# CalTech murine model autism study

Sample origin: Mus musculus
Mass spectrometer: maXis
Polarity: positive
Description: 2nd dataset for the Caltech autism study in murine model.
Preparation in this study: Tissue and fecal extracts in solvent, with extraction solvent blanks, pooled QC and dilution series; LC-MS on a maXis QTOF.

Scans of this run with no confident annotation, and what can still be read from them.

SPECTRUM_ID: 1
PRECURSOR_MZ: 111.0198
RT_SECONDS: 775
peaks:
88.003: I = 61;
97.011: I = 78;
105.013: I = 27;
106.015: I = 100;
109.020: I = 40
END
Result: Tentative composition C2H8O3P+.

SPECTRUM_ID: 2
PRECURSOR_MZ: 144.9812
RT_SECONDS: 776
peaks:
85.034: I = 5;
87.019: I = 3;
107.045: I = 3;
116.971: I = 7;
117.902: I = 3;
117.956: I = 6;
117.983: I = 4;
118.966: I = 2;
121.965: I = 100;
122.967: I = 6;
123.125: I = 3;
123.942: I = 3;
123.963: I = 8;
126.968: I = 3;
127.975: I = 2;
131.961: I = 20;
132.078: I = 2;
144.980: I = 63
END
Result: Likely inorganic or metal-containing ion. Estimated probability 0.80.

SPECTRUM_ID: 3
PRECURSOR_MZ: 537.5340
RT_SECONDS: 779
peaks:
91.889: I = 3;
142.944: I = 3;
174.948: I = 3;
239.239: I = 2;
253.262: I = 3;
281.295: I = 13 C18H37N2+;
282.222: I = 2;
282.277: I = 100 C18H36NO+;
283.283: I = 9;
285.164: I = 3;
298.868: I = 3;
299.298: I = 14;
373.077: I = 3;
430.308: I = 3;
455.812: I = 3;
492.209: I = 3;
515.009: I = 3;
537.536: I = 48 precursor
END
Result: Tentatively N-[2-(hexadecanoylamino)ethyl]hexadecanamide, CCCCCCCCCCCCCCCC(=O)NCCNC(=O)CCCCCCCCCCCCCCC or a related isomer (C34H68N2O2, [M+H]+). Class: Fatty Acyls. This scan alone may not settle the call. Estimated probability 0.67.
Candidates for C34H68N2O2 [M+H]+, with the chance of each: N-[2-(hexadecanoylamino)ethyl]hexadecanamide, CCCCCCCCCCCCCCCC(=O)NCCNC(=O)CCCCCCCCCCCCCCC, p=67% | none of these, p=33%

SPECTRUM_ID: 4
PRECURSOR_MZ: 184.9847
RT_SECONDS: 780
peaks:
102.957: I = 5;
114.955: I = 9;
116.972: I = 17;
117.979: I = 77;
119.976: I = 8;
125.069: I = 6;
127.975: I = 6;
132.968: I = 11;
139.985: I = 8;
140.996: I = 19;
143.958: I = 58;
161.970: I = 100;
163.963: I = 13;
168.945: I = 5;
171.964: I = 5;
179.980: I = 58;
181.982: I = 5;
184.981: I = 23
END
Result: Likely inorganic or metal-containing ion. Estimated probability 0.80.

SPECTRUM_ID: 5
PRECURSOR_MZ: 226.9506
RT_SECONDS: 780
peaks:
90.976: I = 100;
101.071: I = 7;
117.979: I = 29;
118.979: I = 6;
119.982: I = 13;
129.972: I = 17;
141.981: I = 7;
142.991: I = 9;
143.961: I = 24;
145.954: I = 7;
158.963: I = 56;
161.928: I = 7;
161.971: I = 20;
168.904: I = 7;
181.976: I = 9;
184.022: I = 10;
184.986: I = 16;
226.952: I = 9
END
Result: Likely inorganic or metal-containing ion. This scan alone may not settle the call. Estimated probability 0.78.

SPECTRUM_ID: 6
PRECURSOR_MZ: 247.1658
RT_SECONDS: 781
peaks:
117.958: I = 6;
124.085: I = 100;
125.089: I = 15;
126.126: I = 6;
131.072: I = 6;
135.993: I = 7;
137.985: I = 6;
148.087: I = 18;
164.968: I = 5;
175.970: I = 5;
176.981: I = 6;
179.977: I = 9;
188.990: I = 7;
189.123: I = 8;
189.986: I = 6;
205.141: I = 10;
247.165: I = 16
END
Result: Tentative composition C12H19N6+. This scan alone may not settle the call. Much of the strong signal is not assigned to this ion.

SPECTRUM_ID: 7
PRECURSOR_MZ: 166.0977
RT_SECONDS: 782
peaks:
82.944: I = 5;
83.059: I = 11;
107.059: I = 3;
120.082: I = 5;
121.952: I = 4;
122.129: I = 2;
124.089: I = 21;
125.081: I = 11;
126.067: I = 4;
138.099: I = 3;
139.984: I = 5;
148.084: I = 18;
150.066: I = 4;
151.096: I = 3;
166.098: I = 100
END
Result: Composition C8H12N3O+; not identified further. This scan alone may not settle the call.

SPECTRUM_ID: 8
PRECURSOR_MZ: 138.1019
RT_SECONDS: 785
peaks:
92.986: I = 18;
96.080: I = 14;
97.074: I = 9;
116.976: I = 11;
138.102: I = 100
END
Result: Tentative composition C7H12N3+.

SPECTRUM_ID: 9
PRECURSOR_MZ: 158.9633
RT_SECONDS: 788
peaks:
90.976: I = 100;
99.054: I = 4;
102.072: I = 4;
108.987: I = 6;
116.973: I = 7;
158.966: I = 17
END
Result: Reads as salt cluster ion (C2H2O4Na3+). Estimated probability 0.97.

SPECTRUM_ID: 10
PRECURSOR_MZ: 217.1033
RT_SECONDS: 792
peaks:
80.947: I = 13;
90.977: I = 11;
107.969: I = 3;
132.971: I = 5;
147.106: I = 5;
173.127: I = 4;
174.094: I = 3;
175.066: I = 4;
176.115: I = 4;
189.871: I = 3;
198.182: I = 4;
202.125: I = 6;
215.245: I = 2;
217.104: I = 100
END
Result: Likely inorganic or metal-containing ion. This scan alone may not settle the call. Estimated probability 0.78.

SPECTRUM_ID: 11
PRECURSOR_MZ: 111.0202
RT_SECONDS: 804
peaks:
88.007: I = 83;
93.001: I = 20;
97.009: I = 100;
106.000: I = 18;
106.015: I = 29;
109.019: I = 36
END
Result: Tentative composition C2H8O3P+. This scan alone may not settle the call.

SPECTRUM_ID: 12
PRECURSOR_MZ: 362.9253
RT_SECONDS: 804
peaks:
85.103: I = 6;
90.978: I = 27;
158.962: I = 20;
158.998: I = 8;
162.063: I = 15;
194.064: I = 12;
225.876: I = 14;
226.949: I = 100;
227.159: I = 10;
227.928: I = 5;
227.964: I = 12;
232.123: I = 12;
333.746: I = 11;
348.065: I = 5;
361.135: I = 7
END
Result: Likely inorganic or metal-containing ion. This scan alone may not settle the call. Estimated probability 0.78.

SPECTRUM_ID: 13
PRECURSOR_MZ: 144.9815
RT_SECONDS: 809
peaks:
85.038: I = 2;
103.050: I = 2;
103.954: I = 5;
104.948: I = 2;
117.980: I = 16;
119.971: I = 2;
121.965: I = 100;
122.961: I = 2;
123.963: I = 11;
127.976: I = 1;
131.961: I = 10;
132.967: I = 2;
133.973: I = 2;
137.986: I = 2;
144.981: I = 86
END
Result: Likely inorganic or metal-containing ion. Estimated probability 0.80.

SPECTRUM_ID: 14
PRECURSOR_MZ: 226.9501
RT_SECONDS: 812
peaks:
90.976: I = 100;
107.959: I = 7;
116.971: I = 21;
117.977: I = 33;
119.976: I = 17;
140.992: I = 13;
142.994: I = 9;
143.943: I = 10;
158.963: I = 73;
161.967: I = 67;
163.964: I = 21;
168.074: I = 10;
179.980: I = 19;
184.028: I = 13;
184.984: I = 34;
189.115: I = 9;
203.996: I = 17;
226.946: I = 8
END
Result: Likely inorganic or metal-containing ion. Estimated probability 0.80.

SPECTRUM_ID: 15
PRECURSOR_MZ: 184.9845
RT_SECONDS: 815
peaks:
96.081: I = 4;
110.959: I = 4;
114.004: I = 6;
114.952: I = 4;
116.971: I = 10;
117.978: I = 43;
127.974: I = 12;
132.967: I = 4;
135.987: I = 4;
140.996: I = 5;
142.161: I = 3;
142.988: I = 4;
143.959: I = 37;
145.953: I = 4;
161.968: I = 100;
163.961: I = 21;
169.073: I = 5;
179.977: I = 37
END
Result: Likely inorganic or metal-containing ion. Estimated probability 0.80.

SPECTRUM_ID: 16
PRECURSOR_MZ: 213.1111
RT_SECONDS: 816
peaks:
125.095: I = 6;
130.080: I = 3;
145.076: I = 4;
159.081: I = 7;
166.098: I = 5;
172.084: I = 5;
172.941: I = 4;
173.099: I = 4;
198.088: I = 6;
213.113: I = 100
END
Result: Tentative composition C12H13N4+. This scan alone may not settle the call.

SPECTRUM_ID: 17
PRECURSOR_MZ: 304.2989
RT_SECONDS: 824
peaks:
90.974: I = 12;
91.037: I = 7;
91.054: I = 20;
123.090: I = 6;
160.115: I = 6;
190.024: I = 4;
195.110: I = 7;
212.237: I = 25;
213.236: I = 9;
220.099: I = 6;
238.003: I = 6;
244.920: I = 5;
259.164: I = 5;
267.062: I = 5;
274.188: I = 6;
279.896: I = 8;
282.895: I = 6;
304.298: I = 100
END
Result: Composition C21H38N+; not identified further.

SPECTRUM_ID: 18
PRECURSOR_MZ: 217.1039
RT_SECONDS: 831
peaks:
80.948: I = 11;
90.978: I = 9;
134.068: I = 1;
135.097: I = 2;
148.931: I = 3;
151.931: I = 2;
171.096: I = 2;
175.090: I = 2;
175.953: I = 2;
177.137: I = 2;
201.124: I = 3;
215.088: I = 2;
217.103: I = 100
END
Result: Likely inorganic or metal-containing ion. This scan alone may not settle the call. Estimated probability 0.78.

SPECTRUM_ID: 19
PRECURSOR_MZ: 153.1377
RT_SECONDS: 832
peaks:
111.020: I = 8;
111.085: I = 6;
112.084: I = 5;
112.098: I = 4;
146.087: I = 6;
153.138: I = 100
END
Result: Tentative composition C9H17N2+. This scan alone may not settle the call.

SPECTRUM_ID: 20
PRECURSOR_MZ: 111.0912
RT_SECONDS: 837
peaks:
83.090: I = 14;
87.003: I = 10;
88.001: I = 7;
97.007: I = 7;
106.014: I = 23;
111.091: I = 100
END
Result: Composition C6H11N2+; not identified further.

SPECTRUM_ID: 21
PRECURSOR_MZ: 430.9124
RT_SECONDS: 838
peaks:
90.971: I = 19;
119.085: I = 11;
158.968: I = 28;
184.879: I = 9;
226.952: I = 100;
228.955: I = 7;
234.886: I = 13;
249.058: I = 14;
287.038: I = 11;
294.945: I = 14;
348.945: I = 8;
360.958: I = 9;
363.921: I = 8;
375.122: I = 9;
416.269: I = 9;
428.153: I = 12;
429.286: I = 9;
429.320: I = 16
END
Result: Likely inorganic or metal-containing ion. This scan alone may not settle the call. Estimated probability 0.71.

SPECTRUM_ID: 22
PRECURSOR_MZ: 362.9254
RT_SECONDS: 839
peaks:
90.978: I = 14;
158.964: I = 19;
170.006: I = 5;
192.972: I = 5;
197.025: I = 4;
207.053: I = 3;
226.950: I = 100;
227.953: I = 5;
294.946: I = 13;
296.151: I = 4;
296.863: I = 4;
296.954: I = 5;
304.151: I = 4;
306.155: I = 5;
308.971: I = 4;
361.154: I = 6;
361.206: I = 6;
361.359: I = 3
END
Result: Likely inorganic or metal-containing ion. Estimated probability 0.80.

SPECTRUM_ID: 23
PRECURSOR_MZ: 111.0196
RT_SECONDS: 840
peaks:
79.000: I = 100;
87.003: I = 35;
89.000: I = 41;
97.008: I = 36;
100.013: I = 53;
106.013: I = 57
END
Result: Tentative composition C2H8O3P+. This scan alone may not settle the call.

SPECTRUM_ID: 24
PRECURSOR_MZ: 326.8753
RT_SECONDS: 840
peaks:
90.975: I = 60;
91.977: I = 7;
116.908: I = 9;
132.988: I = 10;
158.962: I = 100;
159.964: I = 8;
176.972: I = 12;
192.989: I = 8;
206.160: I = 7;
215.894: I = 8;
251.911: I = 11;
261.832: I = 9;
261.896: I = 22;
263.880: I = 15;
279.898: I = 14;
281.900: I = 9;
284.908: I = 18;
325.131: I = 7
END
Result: Likely inorganic or metal-containing ion. This scan alone may not settle the call. Estimated probability 0.69.

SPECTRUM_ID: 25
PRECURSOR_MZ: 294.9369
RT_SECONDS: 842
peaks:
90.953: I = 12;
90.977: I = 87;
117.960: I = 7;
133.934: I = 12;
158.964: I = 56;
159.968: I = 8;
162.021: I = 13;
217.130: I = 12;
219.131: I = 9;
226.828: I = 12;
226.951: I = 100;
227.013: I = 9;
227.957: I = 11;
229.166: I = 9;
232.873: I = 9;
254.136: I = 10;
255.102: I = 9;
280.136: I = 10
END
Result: Likely inorganic or metal-containing ion. Estimated probability 0.80.
